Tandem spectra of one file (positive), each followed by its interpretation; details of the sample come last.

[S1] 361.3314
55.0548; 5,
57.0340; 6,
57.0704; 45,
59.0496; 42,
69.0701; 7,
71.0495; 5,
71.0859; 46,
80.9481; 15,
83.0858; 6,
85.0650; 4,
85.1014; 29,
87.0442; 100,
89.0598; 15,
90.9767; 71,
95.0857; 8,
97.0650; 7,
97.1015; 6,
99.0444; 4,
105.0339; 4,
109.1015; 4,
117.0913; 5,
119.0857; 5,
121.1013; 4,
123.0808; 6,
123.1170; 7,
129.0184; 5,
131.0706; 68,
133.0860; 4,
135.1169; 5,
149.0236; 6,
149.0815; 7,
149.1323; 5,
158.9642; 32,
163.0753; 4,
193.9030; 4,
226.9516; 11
Ion C21H45O4+, likely [M+H]+ of C21H44O4; structure open. tR 7.0 min.
Peak assignments: m/z 55.0548 C4H7+; m/z 57.0340 C3H5O+; m/z 57.0704 C4H9+; m/z 59.0496 C3H7O+; m/z 69.0701 C5H9+; m/z 71.0495 C4H7O+; m/z 71.0859 C5H11+; m/z 83.0858 C6H11+; m/z 85.0650 C5H9O+; m/z 85.1014 C6H13+; m/z 87.0442 C4H7O2+; m/z 95.0857 C7H11+; m/z 97.0650 C6H9O+; m/z 97.1015 C7H13+; m/z 99.0444 C5H7O2+; m/z 109.1015 C8H13+; m/z 117.0913 C6H13O2+; m/z 119.0857 C9H11+; m/z 123.0808 C8H11O+; m/z 131.0706 C6H11O3+; m/z 135.1169 C10H15+; m/z 149.0815 C6H13O4+; m/z 149.1323 C11H17+

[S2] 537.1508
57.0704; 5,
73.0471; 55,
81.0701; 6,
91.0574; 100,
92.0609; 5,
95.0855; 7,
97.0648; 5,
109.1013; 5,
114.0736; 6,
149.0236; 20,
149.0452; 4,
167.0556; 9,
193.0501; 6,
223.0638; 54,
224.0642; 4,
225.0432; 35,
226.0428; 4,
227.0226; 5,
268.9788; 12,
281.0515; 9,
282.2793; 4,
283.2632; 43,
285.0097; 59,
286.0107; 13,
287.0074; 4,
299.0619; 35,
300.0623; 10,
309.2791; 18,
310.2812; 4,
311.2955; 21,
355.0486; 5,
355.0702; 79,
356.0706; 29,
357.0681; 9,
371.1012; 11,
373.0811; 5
Reads as siloxane background ion. tR 6.9 min.

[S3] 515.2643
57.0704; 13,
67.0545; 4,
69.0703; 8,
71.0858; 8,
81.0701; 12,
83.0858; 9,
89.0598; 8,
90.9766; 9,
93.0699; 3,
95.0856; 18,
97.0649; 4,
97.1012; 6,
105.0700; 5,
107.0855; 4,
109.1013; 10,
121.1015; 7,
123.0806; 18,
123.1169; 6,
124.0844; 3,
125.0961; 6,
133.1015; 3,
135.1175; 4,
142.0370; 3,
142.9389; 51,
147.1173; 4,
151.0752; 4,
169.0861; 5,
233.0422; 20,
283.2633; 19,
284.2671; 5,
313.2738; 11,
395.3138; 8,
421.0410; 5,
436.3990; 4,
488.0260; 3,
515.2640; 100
Low-mass fragments fit 147.1173 C11H15+, 135.1175 C10H15+, 133.1015 C10H13+, 109.1013 C8H13+, 107.0855 C8H11+, 105.0700 C8H9+, 97.1012 C7H13+, 95.0856 C7H11+, 93.0699 C7H9+, 89.0598 C4H9O2+, 83.0858 C6H11+, 81.0701 C6H9+, 71.0858 C5H11+, 69.0703 C5H9+, 67.0545 C5H7+, 57.0704 C4H9+. tR 7.0 min.

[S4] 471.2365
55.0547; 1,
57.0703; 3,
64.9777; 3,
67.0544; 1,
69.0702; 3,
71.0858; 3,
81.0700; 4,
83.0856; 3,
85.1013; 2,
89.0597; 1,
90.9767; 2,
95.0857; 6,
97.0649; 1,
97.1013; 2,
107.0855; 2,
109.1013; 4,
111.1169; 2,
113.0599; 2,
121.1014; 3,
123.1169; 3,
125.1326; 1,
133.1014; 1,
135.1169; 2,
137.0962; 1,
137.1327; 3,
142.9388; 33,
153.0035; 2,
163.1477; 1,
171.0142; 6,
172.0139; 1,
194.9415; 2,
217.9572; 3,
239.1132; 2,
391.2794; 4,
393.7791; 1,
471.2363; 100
Neutral losses: SO3 to 391.2794. Low-mass fragments fit 137.1327 C10H17+, 135.1169 C10H15+, 111.1169 C8H15+, 109.1013 C8H13+, 107.0855 C8H11+, 95.0857 C7H11+, 85.1013 C6H13+, 83.0856 C6H11+, 81.0700 C6H9+, 71.0858 C5H11+, 69.0702 C5H9+, 57.0703 C4H9+. Tentative formulas, best first: C21H44O5PS2+ (96% of fragment height). tR 6.9 min.

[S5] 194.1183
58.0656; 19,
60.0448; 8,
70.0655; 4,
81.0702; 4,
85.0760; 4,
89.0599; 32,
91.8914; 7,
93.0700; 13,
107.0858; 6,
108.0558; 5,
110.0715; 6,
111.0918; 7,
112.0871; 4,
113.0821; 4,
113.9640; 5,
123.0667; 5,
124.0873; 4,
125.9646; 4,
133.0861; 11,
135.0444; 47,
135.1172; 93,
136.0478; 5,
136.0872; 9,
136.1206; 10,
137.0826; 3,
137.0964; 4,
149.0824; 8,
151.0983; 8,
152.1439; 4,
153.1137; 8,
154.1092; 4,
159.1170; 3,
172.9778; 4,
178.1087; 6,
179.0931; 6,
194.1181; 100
Tentative composition C11H16NO2+. This scan alone may not settle the call. tR 7.1 min.
Peak assignments: m/z 58.0656 C3H8N+; m/z 60.0448 C2H6NO+; m/z 81.0702 C6H9+; m/z 93.0700 C7H9+; m/z 107.0858 C8H11+; m/z 135.0444 C8H7O2+; m/z 135.1172 C10H15+; m/z 194.1181 precursor
Ranked candidates: (3-carboxyphenyl)methyl-trimethylazanium, C[N+](C)(C)Cc1cccc(C(=O)O)c1 as [M]+ 24%; (4-carboxyphenyl)methyl-trimethylazanium, C[N+](C)(C)Cc1ccc(C(=O)O)cc1 as [M]+ 13%; 1,3-Benzodioxolylbutanamine, CCC(N)Cc1ccc2c(c1)OCO2 as [M+H]+ 5%; none of these 58%

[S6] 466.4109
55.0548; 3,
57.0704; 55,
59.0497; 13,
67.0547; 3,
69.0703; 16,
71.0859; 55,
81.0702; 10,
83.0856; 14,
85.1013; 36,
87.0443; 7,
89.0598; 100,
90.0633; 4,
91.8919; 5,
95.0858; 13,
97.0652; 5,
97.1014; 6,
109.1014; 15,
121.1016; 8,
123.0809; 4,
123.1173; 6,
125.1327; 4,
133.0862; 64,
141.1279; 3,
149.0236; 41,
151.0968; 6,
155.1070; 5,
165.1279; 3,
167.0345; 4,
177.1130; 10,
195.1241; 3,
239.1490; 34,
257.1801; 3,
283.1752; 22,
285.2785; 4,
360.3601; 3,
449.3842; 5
[M+NH4]+ of C25H52O6; a weak lead is CCCCCCCCCCCCCCCOCCOCCOCCOCCOCCO or something close to it. Class: Organooxygen compounds. tR 7.0 min.
Peak assignments: m/z 57.0704 C4H9+; m/z 59.0497 C3H7O+; m/z 69.0703 C5H9+; m/z 71.0859 C5H11+; m/z 81.0702 C6H9+; m/z 83.0856 C6H11+; m/z 85.1013 C6H13+; m/z 87.0443 C4H7O2+; m/z 95.0858 C7H11+; m/z 97.0652 C6H9O+; m/z 97.1014 C7H13+; m/z 109.1014 C8H13+; m/z 151.0968 C6H15O4+; m/z 155.1070 C9H15O2+; m/z 239.1490 C10H23O6+; m/z 449.3842 C25H53O6+
Ranked candidates for C25H52O6 [M+NH4]+: CCCCCCCCCCCCCCCOCCOCCOCCOCCOCCO 53%; none of these 47%

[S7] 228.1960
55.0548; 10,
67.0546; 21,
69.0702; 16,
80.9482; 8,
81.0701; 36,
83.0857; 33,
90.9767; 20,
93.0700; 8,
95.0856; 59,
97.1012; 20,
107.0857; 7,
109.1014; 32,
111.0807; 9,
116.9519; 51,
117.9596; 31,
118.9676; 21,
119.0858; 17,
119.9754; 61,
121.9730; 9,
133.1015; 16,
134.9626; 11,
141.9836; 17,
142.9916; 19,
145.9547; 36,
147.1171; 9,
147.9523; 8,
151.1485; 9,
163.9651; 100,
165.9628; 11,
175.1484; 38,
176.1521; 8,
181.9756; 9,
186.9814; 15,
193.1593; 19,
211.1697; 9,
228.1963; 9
Tentative composition C13H26NO2+. Some main peaks are unassigned, so the spectrum may be mixed. tR 6.9 min.

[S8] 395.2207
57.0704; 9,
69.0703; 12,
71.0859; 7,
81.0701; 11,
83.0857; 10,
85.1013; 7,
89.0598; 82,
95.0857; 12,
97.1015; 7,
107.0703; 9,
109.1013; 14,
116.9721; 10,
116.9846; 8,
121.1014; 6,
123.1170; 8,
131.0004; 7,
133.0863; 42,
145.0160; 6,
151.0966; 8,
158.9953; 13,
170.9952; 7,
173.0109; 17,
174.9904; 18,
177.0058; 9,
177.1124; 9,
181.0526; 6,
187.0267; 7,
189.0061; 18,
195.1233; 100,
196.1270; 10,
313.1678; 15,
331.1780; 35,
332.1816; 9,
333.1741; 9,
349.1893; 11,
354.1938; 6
Low-mass fragments fit 109.1013 C8H13+, 107.0703 C4H11O3+, 97.1015 C7H13+, 95.0857 C7H11+, 89.0598 C4H9O2+, 85.1013 C6H13+, 83.0857 C6H11+, 81.0701 C6H9+, 71.0859 C5H11+, 69.0703 C5H9+, 57.0704 C4H9+. tR 7.0 min.

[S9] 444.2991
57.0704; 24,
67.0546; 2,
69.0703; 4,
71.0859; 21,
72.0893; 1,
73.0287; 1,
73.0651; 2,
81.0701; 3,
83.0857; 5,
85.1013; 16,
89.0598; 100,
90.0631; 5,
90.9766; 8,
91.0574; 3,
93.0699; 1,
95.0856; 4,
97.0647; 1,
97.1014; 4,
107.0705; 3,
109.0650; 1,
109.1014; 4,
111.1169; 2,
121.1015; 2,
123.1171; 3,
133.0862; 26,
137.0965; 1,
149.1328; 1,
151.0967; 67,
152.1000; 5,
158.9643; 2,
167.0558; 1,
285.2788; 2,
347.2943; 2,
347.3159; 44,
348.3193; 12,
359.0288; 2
Likely 2-[2-(2-tetradecoxyethoxy)ethoxy]ethyl hydrogen sulfate, CCCCCCCCCCCCCCOCCOCCOCCOS(=O)(=O)O or a close isomer (C20H42O7S, [M+NH4]+). Class: Organic sulfuric acids and derivatives. tR 6.9 min.
Peak assignments: m/z 57.0704 C4H9+; m/z 69.0703 C5H9+; m/z 71.0859 C5H11+; m/z 83.0857 C6H11+; m/z 85.1013 C6H13+; m/z 89.0598 C4H9O2+; m/z 95.0856 C7H11+; m/z 133.0862 C6H13O3+; m/z 151.0967 C6H15O4+; m/z 347.3159 C20H43O4+
Ranked candidates for C20H42O7S [M+NH4]+: 2-[2-(2-tetradecoxyethoxy)ethoxy]ethyl hydrogen sulfate, CCCCCCCCCCCCCCOCCOCCOCCOS(=O)(=O)O 70%; none of these 30%

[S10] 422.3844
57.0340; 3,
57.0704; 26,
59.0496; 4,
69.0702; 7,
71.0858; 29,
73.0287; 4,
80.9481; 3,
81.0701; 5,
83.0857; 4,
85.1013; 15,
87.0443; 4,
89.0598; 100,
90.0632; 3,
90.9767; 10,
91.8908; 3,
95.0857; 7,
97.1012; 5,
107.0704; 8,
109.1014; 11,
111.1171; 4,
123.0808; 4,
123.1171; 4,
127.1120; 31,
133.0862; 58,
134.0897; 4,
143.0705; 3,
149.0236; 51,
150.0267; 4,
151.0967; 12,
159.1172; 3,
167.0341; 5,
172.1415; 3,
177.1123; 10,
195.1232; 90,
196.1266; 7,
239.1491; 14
Tentative composition C23H52NO5+. tR 6.9 min.
Peak assignments: m/z 57.0704 C4H9+; m/z 69.0702 C5H9+; m/z 71.0858 C5H11+; m/z 81.0701 C6H9+; m/z 83.0857 C6H11+; m/z 85.1013 C6H13+; m/z 95.0857 C7H11+; m/z 97.1012 C7H13+; m/z 107.0704 C4H11O3+; m/z 109.1014 C8H13+; m/z 111.1171 C8H15+; m/z 127.1120 C8H15O+; m/z 151.0967 C6H15O4+; m/z 195.1232 C8H19O5+

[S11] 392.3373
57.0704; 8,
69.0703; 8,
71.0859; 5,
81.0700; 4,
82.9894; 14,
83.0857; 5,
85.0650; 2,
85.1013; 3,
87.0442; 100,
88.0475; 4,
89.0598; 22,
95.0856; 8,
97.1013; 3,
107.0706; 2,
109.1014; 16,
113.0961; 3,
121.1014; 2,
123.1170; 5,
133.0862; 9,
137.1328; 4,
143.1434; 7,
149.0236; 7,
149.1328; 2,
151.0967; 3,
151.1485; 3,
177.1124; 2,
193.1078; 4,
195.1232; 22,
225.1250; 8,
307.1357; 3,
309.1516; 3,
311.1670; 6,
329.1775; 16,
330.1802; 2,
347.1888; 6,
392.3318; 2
Tentative composition C21H46NO5+. tR 7.0 min.
Peak assignments: m/z 57.0704 C4H9+; m/z 69.0703 C5H9+; m/z 71.0859 C5H11+; m/z 81.0700 C6H9+; m/z 83.0857 C6H11+; m/z 87.0442 C4H7O2+; m/z 95.0856 C7H11+; m/z 109.1014 C8H13+; m/z 143.1434 C9H19O+; m/z 193.1078 C8H17O5+; m/z 195.1232 C8H19O5+

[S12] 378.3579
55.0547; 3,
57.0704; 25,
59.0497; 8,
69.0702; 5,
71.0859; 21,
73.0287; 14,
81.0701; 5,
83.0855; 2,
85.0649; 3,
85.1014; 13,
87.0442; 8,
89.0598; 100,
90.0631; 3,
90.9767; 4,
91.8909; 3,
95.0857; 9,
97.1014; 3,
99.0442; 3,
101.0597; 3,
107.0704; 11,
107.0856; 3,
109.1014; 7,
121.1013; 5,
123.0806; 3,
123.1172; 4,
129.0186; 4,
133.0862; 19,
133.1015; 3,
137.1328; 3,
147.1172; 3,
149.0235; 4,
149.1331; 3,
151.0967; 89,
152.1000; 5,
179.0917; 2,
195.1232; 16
[M+NH4]+ of C21H44O4; a weak lead is 2-[2-(2-pentadecoxyethoxy)ethoxy]ethanol, CCCCCCCCCCCCCCCOCCOCCOCCO or something close to it. Class: Organooxygen compounds. tR 6.9 min.
Peak assignments: m/z 57.0704 C4H9+; m/z 59.0497 C3H7O+; m/z 69.0702 C5H9+; m/z 71.0859 C5H11+; m/z 73.0287 C3H5O2+; m/z 81.0701 C6H9+; m/z 85.1014 C6H13+; m/z 87.0442 C4H7O2+; m/z 95.0857 C7H11+; m/z 107.0704 C4H11O3+; m/z 109.1014 C8H13+; m/z 151.0967 C6H15O4+
Ranked candidates for C21H44O4 [M+NH4]+: 2-[2-(2-pentadecoxyethoxy)ethoxy]ethanol, CCCCCCCCCCCCCCCOCCOCCOCCO 37%; none of these 63%

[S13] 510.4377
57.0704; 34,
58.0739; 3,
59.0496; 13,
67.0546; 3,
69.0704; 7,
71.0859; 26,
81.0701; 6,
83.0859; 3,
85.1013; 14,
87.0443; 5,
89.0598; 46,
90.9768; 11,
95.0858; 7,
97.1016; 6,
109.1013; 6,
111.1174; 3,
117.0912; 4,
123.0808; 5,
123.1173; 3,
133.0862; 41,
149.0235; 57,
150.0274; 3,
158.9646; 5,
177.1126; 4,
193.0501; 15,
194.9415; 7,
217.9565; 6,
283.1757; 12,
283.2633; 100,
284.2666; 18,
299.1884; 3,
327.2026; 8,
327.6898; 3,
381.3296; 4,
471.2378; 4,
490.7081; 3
Composition C27H60NO7+; not identified further. This scan alone may not settle the call. tR 6.9 min.

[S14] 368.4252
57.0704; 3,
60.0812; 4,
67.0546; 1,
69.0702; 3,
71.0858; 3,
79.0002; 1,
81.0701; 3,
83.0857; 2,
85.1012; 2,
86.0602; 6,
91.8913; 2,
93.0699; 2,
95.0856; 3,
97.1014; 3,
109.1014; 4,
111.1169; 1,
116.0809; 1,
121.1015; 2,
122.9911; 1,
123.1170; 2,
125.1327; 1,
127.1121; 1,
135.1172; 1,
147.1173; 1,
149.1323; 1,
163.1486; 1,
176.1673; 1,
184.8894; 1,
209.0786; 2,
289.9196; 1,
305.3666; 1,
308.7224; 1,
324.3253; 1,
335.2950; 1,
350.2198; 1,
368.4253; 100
Tentative composition C25H54N+. This scan alone may not settle the call. tR 7.0 min.

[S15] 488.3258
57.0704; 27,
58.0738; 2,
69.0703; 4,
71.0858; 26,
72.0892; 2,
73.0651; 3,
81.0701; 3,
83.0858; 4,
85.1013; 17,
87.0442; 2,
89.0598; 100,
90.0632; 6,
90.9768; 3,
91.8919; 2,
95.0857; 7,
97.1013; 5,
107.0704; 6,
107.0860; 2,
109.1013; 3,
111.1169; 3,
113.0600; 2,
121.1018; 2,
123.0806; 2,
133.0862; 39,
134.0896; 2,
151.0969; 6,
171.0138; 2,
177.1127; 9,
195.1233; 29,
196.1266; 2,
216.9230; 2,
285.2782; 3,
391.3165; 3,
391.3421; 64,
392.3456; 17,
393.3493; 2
Likely CCCCCCCCCCCCCCOCCOCCOCCOCCOS(=O)(=O)O or a close isomer (C22H46O8S, [M+NH4]+). Class: Organic sulfuric acids and derivatives. tR 7.0 min.
Peak assignments: m/z 57.0704 C4H9+; m/z 69.0703 C5H9+; m/z 71.0858 C5H11+; m/z 83.0858 C6H11+; m/z 85.1013 C6H13+; m/z 89.0598 C4H9O2+; m/z 95.0857 C7H11+; m/z 97.1013 C7H13+; m/z 107.0704 C4H11O3+; m/z 133.0862 C6H13O3+; m/z 151.0969 C6H15O4+; m/z 177.1127 C8H17O4+; m/z 195.1233 C8H19O5+; m/z 391.3421 C22H47O5+
Ranked candidates for C22H46O8S [M+NH4]+: CCCCCCCCCCCCCCOCCOCCOCCOCCOS(=O)(=O)O 71%; none of these 29%

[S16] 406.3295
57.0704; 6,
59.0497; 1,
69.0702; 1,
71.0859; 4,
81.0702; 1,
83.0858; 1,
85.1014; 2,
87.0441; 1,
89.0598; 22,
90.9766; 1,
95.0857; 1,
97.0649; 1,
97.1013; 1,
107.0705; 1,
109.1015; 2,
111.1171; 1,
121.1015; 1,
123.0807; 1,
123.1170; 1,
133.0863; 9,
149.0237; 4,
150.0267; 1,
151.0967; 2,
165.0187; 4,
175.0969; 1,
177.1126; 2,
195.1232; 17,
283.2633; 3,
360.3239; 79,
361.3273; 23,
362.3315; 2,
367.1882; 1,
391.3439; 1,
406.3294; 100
Ion C23H45NNaO3+, likely [M+Na]+ of C23H45NO3; structure open. This ion alone may not settle the call. tR 7.0 min.
Peak assignments: m/z 57.0704 C4H9+; m/z 71.0859 C5H11+; m/z 360.3239 C22H43NNaO+; m/z 406.3294 precursor

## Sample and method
Acquired on: Q Exactive
Run type: blank
Dataset: U19 T1000 Serum Untargeted Metabolomics
